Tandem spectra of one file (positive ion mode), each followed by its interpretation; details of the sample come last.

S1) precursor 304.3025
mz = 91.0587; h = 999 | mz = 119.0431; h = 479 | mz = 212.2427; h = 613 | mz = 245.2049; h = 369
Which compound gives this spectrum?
Ion formula probably C21H38N+. Much of the strong signal is not assigned to this ion. Retention time: 9.6 min.

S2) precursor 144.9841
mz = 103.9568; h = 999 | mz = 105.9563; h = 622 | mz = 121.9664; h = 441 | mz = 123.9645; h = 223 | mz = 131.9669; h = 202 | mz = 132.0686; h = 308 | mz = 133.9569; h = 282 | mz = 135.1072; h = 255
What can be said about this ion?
Ion formula probably C5H2N2NaS+. The call may need more than this one scan. Much of the strong signal is not assigned to this ion. Retention time: 10.5 min.

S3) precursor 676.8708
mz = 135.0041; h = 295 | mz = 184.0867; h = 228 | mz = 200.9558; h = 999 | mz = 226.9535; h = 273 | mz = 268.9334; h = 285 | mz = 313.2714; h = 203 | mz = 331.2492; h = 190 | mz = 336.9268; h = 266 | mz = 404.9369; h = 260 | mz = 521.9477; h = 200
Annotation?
Reads as inorganic or metal-containing ion. Confidence 0.65. Retention time: 10.4 min.

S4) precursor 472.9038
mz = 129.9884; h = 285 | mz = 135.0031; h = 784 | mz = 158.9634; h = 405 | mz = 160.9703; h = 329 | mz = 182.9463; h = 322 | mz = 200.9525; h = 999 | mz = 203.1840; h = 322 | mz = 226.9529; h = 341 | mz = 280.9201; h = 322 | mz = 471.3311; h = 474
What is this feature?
Reads as inorganic or metal-containing ion. Confidence 0.65. Retention time: 10.3 min.

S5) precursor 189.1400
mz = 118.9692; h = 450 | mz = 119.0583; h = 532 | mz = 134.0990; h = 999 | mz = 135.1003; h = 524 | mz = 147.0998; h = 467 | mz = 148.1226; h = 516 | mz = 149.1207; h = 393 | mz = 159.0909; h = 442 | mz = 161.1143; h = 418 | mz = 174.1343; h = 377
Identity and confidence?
Ion formula probably C12H17N2+. Much of the strong signal is not assigned to this ion. Retention time: 9.6 min.

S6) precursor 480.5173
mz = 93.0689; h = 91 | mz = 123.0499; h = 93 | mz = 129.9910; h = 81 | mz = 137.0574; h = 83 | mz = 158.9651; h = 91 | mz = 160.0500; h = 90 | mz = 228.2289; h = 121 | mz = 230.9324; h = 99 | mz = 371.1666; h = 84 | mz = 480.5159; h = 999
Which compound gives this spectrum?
Ion formula probably C32H66NO+. A better scan would help confirm this. Retention time: 9.6 min.

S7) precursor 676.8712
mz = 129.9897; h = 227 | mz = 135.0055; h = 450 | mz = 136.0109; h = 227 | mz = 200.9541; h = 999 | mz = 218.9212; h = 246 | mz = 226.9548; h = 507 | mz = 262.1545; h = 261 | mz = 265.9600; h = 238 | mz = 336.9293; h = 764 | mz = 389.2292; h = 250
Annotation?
Reads as inorganic or metal-containing ion. Confidence 0.65. Retention time: 10.5 min.

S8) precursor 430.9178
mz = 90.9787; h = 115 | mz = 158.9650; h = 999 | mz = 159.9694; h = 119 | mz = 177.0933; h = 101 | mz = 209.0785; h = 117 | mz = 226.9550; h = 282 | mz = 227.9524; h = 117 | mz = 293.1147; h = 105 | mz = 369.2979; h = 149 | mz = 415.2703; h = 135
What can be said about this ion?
Reads as inorganic or metal-containing ion. A better scan would help confirm this. Confidence 0.77. Retention time: 10.6 min.

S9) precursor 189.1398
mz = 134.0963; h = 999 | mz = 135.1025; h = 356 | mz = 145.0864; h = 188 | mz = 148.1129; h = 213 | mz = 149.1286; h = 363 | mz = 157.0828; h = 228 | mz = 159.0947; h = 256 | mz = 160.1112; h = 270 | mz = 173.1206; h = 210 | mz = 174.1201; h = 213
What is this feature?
C12H17N2+; most likely C12H16N2 as [M+H]+. No structure assigned. Retention time: 10.0 min.

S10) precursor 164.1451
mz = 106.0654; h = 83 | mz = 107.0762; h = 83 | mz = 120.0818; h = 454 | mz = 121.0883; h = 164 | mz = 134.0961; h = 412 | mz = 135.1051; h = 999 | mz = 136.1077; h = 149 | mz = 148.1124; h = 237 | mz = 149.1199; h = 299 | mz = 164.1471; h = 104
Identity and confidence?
C11H18N+; most likely C11H17N as [M+H]+. No structure assigned. Likely class: Pyridines and derivatives. A better scan would help confirm this. Confidence 0.93. Retention time: 10.5 min.
Peaks: 149.1199: C10H15N+•; 148.1124: C10H14N+ (loss of CH4); 135.1051: C9H13N+•; 134.0961: C9H12N+ (loss of C2H6); 121.0883: C8H11N+•; 120.0818: C8H10N+ (loss of C3H8); 106.0654: C7H8N+ (loss of C4H10)

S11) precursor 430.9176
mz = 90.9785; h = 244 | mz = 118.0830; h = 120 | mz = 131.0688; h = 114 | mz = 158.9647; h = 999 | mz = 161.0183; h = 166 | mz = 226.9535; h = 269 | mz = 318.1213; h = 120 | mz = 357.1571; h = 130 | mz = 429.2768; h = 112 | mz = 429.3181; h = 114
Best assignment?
Reads as inorganic or metal-containing ion. A better scan would help confirm this. Confidence 0.78. Retention time: 10.6 min.

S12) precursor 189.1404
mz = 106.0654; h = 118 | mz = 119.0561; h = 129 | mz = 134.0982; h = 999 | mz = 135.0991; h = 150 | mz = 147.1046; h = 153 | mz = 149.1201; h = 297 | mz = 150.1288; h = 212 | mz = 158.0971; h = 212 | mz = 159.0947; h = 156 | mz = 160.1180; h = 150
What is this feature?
Ion formula probably C12H17N2+. A better scan would help confirm this. Much of the strong signal is not assigned to this ion. Retention time: 10.7 min.

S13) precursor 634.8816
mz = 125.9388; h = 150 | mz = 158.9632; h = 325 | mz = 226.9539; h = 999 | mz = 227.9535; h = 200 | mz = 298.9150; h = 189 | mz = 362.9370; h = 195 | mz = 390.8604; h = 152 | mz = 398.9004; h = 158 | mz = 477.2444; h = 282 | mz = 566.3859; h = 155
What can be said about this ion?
Reads as inorganic or metal-containing ion. A better scan would help confirm this. Confidence 0.78. Retention time: 9.6 min.

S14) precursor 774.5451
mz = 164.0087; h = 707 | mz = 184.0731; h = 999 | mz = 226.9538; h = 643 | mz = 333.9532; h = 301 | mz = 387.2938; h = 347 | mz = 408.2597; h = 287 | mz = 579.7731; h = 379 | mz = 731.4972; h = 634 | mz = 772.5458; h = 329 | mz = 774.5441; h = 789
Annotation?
Ion formula probably C43H78NNaO7P+. Another ion of the same compound would help confirm this. Retention time: 9.8 min.

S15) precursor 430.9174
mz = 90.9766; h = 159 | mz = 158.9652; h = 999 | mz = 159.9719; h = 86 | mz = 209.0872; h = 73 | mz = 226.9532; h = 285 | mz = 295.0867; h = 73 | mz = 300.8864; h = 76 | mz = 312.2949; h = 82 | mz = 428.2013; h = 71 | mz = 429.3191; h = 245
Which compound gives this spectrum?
Reads as inorganic or metal-containing ion. Confidence 0.80. Retention time: 10.1 min.

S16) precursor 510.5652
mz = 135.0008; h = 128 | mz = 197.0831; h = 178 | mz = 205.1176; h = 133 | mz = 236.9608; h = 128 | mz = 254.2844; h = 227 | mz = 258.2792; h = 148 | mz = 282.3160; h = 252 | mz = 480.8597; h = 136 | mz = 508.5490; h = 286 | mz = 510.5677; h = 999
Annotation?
Candidate ion formulas, none certain: C34H72NO+ (score 0.26, explains 25%). Retention time: 10.2 min.

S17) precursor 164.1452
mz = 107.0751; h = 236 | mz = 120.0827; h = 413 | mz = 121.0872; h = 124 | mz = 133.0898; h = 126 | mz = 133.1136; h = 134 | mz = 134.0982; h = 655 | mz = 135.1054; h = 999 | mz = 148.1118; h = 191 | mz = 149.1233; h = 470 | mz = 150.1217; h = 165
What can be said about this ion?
The ion is C11H18N+. A better scan would help confirm this. Much of the strong signal is not assigned to this ion. Retention time: 10.5 min.

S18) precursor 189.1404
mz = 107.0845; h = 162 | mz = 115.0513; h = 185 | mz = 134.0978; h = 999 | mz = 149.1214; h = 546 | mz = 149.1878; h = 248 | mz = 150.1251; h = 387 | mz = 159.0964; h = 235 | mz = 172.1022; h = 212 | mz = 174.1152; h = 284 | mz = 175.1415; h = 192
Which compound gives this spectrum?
C12H17N2+; most likely C12H16N2 as [M+H]+. No structure assigned. Retention time: 10.6 min.

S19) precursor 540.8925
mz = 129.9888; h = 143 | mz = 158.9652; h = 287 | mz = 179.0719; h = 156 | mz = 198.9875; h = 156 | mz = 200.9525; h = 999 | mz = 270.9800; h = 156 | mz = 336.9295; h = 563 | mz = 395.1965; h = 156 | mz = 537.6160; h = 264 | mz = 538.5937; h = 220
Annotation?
Reads as inorganic or metal-containing ion. Confidence 0.65. Retention time: 10.0 min.

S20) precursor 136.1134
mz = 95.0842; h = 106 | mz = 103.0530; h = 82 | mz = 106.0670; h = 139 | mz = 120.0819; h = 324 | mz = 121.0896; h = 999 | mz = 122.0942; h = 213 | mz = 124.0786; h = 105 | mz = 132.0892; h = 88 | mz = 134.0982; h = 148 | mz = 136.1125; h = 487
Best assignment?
The ion is C9H14N+. A better scan would help confirm this. Confidence 0.97. Retention time: 9.6 min.
Peaks: 136.1125: C9H14N+ (precursor); 121.0896: C8H11N+•; 120.0819: C8H10N+ (loss of CH4)

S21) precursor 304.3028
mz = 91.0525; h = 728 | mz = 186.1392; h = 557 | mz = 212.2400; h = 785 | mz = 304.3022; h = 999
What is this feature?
Ion formula probably C21H38N+. Much of the strong signal is not assigned to this ion. Retention time: 9.7 min.

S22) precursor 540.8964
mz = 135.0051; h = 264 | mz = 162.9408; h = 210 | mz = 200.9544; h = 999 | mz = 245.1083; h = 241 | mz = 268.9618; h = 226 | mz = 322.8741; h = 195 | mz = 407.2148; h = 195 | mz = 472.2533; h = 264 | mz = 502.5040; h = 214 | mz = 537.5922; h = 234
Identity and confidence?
Reads as inorganic or metal-containing ion. Confidence 0.65. Retention time: 9.7 min.

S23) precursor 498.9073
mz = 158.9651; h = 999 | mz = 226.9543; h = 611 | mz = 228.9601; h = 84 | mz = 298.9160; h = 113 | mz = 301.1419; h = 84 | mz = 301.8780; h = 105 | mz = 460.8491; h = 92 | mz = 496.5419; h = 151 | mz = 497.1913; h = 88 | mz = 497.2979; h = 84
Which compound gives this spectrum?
Reads as inorganic or metal-containing ion. Confidence 0.65. Retention time: 10.0 min.

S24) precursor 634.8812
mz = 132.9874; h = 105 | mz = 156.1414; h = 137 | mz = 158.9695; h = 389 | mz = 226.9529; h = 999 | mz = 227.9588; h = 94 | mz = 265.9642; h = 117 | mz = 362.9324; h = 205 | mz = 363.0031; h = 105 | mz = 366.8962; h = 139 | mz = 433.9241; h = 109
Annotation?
Reads as inorganic or metal-containing ion. Confidence 0.80. Retention time: 9.6 min.

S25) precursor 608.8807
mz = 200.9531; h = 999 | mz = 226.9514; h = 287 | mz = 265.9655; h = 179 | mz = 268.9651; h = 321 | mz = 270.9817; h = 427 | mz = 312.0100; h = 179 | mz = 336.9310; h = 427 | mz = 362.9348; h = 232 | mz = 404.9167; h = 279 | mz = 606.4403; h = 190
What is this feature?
Reads as inorganic or metal-containing ion. Confidence 0.65. Retention time: 10.5 min.

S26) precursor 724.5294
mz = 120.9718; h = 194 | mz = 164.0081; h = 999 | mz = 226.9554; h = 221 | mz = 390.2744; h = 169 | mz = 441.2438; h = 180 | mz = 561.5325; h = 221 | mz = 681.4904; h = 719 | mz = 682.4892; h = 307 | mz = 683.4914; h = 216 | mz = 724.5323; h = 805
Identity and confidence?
Tentatively the lipid PE O-34:2 (C39H76NO7P, [M+Na]+). Retention time: 9.9 min.

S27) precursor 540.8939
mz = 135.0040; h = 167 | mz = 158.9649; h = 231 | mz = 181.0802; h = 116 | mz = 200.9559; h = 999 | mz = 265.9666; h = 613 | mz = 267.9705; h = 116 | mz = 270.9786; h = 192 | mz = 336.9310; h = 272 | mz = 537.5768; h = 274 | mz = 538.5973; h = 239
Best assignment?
Reads as inorganic or metal-containing ion. Confidence 0.65. Retention time: 10.4 min.

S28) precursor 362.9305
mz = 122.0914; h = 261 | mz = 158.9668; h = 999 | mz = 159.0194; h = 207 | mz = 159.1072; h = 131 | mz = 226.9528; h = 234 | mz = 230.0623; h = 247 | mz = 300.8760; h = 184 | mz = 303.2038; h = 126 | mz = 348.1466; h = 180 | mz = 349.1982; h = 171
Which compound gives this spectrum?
Reads as inorganic or metal-containing ion. Confidence 0.80. Retention time: 10.6 min.

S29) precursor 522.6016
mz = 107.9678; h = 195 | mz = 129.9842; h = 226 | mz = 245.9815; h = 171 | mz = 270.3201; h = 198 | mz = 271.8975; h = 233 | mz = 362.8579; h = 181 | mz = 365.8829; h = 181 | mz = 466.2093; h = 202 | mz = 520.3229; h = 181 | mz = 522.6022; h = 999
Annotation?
Ion formula probably C36H76N+. Much of the strong signal is not assigned to this ion. Retention time: 9.7 min.

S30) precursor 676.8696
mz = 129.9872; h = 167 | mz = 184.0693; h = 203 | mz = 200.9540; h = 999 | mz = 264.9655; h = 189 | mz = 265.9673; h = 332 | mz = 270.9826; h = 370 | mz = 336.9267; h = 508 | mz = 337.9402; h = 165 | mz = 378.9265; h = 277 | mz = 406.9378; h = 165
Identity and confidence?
Reads as inorganic or metal-containing ion. Confidence 0.65. Retention time: 10.2 min.

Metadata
Source: Homo sapiens
Acquired on: maXis
Preparation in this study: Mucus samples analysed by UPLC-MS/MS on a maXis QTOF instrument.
This injection: material: lung mucus (sputum)
Data set: CF sinusitis samples
